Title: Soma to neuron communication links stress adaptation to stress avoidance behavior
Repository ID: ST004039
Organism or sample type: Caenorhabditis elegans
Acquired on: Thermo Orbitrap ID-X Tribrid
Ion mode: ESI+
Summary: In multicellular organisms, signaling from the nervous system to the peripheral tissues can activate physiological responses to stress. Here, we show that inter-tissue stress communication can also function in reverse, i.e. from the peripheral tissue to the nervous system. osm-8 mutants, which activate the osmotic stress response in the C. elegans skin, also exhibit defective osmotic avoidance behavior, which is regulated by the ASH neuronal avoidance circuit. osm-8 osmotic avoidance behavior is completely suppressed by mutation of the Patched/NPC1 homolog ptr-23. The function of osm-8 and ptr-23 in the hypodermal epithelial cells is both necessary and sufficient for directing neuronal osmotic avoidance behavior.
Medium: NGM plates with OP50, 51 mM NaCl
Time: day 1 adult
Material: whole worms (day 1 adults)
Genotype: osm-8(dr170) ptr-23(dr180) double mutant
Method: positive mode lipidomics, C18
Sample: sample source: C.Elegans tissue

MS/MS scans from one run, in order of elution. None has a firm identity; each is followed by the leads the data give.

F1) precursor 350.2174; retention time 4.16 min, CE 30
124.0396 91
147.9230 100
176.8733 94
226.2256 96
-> Best ion formula, uncertain: C16H32NO7+. This ion alone may not settle the call. Much of the strong signal is not assigned to this ion.

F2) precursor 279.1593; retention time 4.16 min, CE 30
56.4012 4
73.1678 3
149.0232 100 C8H5O3+
200.4728 4
-> Tentatively Dibutyl phthalate, CCCCOC(=O)c1ccccc1C(=O)OCCCC or a related isomer (C16H22O4, [M+H]+). Class: Benzene and substituted derivatives. A better scan would help confirm this. (p = 0.58).
Possible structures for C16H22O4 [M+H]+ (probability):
  Dibutyl phthalate, CCCCOC(=O)c1ccccc1C(=O)OCCCC (0.29)
  Diisobutyl phthalate, CC(C)COC(=O)c1ccccc1C(=O)OCC(C)C (0.06)
  Octyl hydrogen phthalate, CCCCCCCCOC(=O)c1ccccc1C(=O)O (0.05)
  none of these (0.60)

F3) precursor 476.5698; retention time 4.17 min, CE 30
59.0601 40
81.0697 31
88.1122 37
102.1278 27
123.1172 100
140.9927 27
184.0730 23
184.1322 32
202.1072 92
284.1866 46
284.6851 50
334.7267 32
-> Low-mass fragments fit 102.1278 C6H16N+, 88.1122 C5H14N+, 81.0697 C6H9+, 59.0601 C2H7N2+. The spectrum may be mixed.

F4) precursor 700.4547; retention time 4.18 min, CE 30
86.0963 3
184.0732 100 C5H15NO4P+
700.4549 7 C37H67NO9P+ (precursor)
-> Likely the lipid PS 31:2 (C37H68NO10P, [M+H-H2O]+). A better scan would help confirm this. (p = 0.77)

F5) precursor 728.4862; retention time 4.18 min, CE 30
86.0964 2
184.0732 100 C5H15NO4P+
728.4892 6 C39H71NO9P+ (precursor)
-> Tentatively the lipid PS O-33:4 (C39H70NO9P, [M+H]+). A better scan would help confirm this. (p = 0.66)

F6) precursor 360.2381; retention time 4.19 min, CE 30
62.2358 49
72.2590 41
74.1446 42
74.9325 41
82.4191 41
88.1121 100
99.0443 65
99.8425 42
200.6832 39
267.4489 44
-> The ion is C18H34NO6+. Much of the strong signal is not assigned to this ion. The spectrum may be mixed.

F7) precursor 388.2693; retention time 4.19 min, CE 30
88.1120 96 C5H14N+
132.1021 100 C6H14NO2+
133.9404 23
200.0463 24
201.8390 22
283.2642 67
-> Best ion formula, uncertain: C20H38NO6+. This ion alone may not settle the call. (p = 0.79) The spectrum may be mixed.

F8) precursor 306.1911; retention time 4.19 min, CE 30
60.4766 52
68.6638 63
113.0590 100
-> Best ion formula, uncertain: C14H28NO6+. A better scan would help confirm this. Much of the strong signal is not assigned to this ion.

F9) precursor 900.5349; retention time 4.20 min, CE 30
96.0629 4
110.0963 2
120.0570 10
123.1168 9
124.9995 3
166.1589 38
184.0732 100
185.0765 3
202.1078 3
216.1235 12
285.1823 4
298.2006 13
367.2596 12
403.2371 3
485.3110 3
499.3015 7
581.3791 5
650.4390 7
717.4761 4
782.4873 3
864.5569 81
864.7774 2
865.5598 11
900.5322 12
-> Precursor loses HCl to 864.5569. Low-mass fragments fit 166.1589 C11H20N+, 123.1168 C9H15+.

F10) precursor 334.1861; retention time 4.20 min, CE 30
97.0647 100 C6H9O+
101.0595 40 C5H9O2+
105.9181 25
113.0599 48 C6H9O2+
115.0754 30 C6H11O2+
137.0970 22
171.0391 20
195.0998 22
266.0863 24
-> Best ion formula, uncertain: C15H28NO7+. (p = 0.65)

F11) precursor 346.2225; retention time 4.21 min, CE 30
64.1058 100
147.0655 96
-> Best ion formula, uncertain: C17H32NO6+. A better scan would help confirm this. Much of the strong signal is not assigned to this ion.

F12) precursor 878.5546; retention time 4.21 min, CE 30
166.1583 2
184.0732 100 C5H15NO4P+
184.1698 2
185.0762 3
695.4861 5
819.4625 3
878.5543 3 C48H81NO11P+ (precursor)
-> Best ion formula, uncertain: C48H81NO11P+. (p = 0.58)

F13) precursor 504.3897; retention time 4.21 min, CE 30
75.0442 46 C3H7O2+
102.9817 25
131.0700 96 C6H11O3+
151.1113 26 C10H15O+
186.8747 27
265.2970 26
292.3049 24
339.2890 100 C21H39O3+
362.9344 27
461.2582 49
469.3503 67 C27H49O6+ (H2O + NH3 lost)
-> C27H54NO7+; most likely C27H50O7 as [M+NH4]+. No structure assigned. A better scan would help confirm this. (p = 0.91).
Possible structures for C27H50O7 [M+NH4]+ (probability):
  bkas#38, CC(CCCCCCCCCCCCCCCCC(=O)CC(=O)O)OC1OC(C)C(O)CC1O (0.10)
  CCCCCCCCC=CCCCCCCCC(=O)OCC(O)COCC(O)COC(=O)CC (in silico) (0.04)
  bkos#38, CC1OC(OCCCCCCCCCCCCCCCCCCC(=O)CC(=O)O)C(O)CC1O (0.03)
  none of these (0.83)

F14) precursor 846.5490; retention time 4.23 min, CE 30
184.0732 100 C5H15NO4P+
185.0769 3
758.4579 8 C39H69NO11P+ (C5H12O lost)
846.5487 3 C44H81NO12P+ (precursor)
-> Best ion formula, uncertain: C44H81NO12P+. (p = 0.81)

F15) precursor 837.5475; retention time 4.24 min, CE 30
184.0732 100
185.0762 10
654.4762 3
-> Tentatively CCCc1oc(CCCCCCCCC(=O)OCC(COP(=O)([O-])OCC[N+](C)(C)C)OC(=O)CCCC=CCC=CCC=CCC=CCCCCCO)c(C)c1C or a related isomer (C46H78NO10P, [M+H]+). Class: Glycerophospholipids. The selected precursor is its M+1 isotope peak. (p = 0.51)

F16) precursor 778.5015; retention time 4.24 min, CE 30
86.0964 2
125.0003 3
184.0731 100 C5H15NO4P+
185.0773 5
778.5002 2 C43H73NO9P+ (precursor)
-> Best ion formula, uncertain: C43H73NO9P+. This ion alone may not settle the call. (p = 0.65)

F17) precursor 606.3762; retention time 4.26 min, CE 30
84.0804 3
86.0963 2
88.1121 2
97.0650 2
102.0915 6 C5H12NO+
113.0597 6 C6H9O2+
123.1171 5 C9H15+
154.0265 4 C3H9NO4P+
184.0732 100 C5H15NO4P+
202.1075 8 C9H16NO4+
284.1842 3
312.7174 3
341.3054 8 C21H41O3+
375.7698 2
395.3143 3
453.3561 19 C27H49O5+
465.3601 2
508.3958 3
606.3811 7 C30H57NO9P+ (precursor)
-> Best ion formula, uncertain: C30H57NO9P+. The spectrum may be mixed.

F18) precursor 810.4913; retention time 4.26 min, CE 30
86.0964 4 C5H12N+
184.0732 100 C5H15NO4P+
627.4561 4
-> Tentatively the lipid PS 37:6;O (C43H72NO11P, [M+H]+). (p = 0.61) The spectrum may be mixed.

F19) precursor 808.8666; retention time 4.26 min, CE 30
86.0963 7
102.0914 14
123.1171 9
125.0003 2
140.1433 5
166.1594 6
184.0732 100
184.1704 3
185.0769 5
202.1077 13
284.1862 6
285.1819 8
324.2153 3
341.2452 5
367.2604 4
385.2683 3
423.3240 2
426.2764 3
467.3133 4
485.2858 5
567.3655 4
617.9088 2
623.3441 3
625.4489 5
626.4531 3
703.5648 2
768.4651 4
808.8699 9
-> Low-mass fragments fit 123.1171 C9H15+, 102.0914 C5H12NO+, 86.0963 C5H12N+. The spectrum may be mixed.
